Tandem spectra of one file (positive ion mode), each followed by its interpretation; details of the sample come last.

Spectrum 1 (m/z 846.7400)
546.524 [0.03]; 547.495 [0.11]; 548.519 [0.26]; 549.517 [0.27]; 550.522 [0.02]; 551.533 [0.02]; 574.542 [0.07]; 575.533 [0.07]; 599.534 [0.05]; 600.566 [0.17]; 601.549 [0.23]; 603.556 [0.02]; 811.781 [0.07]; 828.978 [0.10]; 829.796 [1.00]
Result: Ion formula probably C53H98NO6+. What was isolated is the M+2 isotope of that ion. It comes off at 26.8 min.

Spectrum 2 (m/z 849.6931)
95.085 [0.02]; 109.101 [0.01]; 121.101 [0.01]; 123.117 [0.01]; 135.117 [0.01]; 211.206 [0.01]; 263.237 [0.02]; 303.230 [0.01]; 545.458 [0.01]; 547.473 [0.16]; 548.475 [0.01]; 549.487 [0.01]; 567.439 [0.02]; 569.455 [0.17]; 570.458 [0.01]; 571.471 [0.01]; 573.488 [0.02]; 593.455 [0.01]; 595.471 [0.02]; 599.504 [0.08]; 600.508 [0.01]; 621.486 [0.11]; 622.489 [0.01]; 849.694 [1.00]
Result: Ion formula probably C53H94NaO6+. It comes off at 26.8 min.
Peaks: m/z 95.085 C7H11+; m/z 109.101 C8H13+; m/z 123.117 C9H15+; m/z 211.206 C14H27O+; m/z 263.237 C18H31O+; m/z 303.230 C18H32NaO2+; m/z 545.458 C35H61O4+; m/z 621.486 C39H66NaO4+; m/z 849.694 precursor

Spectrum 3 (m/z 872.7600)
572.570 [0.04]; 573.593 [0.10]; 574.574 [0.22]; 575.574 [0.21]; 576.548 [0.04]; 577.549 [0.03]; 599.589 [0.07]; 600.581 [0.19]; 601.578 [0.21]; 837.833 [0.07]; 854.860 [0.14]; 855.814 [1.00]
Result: The ion is C55H100NO6+. What was isolated is the M+2 isotope of that ion. It comes off at 26.8 min.

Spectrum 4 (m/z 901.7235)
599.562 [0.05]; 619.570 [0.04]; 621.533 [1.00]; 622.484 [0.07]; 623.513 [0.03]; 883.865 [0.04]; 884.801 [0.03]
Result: The ion is C57H98NaO6+. This scan alone may not settle the call. It comes off at 26.9 min.

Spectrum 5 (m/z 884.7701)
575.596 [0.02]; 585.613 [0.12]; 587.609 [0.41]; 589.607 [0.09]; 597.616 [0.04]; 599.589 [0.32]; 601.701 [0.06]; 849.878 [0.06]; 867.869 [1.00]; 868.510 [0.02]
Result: Ion formula probably C56H102NO6+. This scan alone may not settle the call. Much of the strong signal is not assigned to this ion. It comes off at 27.1 min.

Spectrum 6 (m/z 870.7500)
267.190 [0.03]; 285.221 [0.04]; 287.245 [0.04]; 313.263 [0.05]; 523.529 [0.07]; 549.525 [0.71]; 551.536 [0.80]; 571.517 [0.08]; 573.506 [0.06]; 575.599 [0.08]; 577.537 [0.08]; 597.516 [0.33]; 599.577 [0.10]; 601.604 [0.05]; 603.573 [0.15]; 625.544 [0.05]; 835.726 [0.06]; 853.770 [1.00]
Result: Ion formula probably C55H100NO6+. This scan alone may not settle the call. It comes off at 27.3 min.

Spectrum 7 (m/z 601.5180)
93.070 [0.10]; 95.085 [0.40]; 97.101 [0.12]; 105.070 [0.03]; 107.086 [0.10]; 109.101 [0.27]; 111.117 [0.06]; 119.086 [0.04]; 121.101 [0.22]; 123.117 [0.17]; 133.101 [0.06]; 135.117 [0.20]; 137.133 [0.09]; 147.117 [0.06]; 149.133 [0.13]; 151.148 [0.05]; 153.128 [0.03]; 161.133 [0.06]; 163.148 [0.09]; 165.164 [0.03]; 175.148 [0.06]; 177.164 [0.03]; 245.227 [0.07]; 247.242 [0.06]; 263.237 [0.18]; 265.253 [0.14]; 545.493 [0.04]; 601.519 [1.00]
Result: Ion formula probably C39H69O4+. It comes off at 27.3 min.
Peaks: m/z 93.070 C7H9+; m/z 95.085 C7H11+; m/z 97.101 C7H13+; m/z 105.070 C8H9+; m/z 107.086 C8H11+; m/z 109.101 C8H13+; m/z 111.117 C8H15+; m/z 119.086 C9H11+; m/z 121.101 C9H13+; m/z 123.117 C9H15+; m/z 133.101 C10H13+; m/z 135.117 C10H15+; m/z 137.133 C10H17+; m/z 147.117 C11H15+; m/z 149.133 C11H17+; m/z 151.148 C11H19+; m/z 153.128 C10H17O+; m/z 161.133 C12H17+; m/z 163.148 C12H19+; m/z 165.164 C12H21+; m/z 175.148 C13H19+; m/z 177.164 C13H21+; m/z 245.227 C18H29+; m/z 247.242 C18H31+; m/z 263.237 C18H31O+; m/z 265.253 C18H33O+; m/z 545.493 C36H65O3+ loss of C3H4O; m/z 601.519 precursor

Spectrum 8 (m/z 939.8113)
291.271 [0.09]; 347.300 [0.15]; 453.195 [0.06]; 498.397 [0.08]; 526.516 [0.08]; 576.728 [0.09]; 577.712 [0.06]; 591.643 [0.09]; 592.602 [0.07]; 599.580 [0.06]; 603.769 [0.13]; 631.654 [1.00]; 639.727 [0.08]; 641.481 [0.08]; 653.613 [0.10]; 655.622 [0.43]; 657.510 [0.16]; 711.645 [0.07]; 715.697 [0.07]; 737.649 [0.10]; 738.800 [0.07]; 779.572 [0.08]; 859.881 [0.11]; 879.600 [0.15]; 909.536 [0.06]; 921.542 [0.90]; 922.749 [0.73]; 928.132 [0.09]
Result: Ion formula probably C59H107N2O6+. Another ion of the same compound would help confirm this. It comes off at 27.4 min.

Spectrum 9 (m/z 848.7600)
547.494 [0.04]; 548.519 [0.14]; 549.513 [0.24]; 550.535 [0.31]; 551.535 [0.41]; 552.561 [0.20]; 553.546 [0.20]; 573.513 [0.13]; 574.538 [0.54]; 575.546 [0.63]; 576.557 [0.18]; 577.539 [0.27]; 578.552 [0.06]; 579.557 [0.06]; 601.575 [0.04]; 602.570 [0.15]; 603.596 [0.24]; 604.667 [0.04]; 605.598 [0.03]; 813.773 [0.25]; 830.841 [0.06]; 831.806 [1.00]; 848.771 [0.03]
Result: Ion formula probably C53H100NO6+. What was isolated is the M+2 isotope of that ion. It comes off at 27.4 min.

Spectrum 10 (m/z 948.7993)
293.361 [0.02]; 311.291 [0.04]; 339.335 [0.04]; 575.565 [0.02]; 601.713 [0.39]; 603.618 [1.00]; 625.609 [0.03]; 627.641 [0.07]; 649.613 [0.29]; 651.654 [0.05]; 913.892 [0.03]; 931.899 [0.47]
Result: Ion formula probably C61H106NO6+. This scan alone may not settle the call. It comes off at 27.4 min.

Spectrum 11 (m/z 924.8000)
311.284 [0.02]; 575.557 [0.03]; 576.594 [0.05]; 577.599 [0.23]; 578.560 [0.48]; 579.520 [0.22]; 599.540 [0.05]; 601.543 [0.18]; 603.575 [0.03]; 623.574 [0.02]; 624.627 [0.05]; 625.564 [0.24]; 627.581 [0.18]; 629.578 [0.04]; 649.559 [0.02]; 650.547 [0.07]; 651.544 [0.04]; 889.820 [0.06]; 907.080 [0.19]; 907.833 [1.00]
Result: Ion formula probably C59H106NO6+. It comes off at 27.4 min.

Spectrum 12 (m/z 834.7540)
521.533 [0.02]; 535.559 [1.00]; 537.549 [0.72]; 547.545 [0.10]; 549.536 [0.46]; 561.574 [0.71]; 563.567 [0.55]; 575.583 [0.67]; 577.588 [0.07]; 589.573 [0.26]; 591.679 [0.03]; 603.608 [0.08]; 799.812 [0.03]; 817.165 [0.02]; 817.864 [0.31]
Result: Ion formula probably C52H100NO6+. It comes off at 27.5 min.

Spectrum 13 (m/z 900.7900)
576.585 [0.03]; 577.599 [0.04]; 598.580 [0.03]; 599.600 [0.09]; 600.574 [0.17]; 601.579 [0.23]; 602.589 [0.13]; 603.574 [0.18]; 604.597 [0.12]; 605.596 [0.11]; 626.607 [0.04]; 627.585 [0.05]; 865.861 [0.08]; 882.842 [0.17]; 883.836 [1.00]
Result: Ion formula probably C57H104NO6+. What was isolated is the M+2 isotope of that ion. It comes off at 27.5 min.

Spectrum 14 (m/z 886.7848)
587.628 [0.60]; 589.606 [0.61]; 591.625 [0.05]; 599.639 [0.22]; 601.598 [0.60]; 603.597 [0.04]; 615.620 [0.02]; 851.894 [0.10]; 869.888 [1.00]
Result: The ion is C56H104NO6+. This scan alone may not settle the call. Much of the strong signal is not assigned to this ion. It comes off at 27.5 min.

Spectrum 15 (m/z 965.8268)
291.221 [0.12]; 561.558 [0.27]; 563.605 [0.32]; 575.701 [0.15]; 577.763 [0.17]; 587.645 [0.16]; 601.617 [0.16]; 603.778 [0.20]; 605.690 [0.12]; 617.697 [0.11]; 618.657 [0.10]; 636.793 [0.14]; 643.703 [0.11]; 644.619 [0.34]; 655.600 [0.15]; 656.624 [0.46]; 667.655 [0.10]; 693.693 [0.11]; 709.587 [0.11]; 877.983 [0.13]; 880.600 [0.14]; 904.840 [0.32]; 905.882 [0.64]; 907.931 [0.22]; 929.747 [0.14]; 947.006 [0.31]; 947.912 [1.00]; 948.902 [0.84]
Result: Ion formula probably C61H109N2O6+. Another ion of the same compound would help confirm this. It comes off at 27.6 min.

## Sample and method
Mass spectrometer: LTQ Velos ETD
Sample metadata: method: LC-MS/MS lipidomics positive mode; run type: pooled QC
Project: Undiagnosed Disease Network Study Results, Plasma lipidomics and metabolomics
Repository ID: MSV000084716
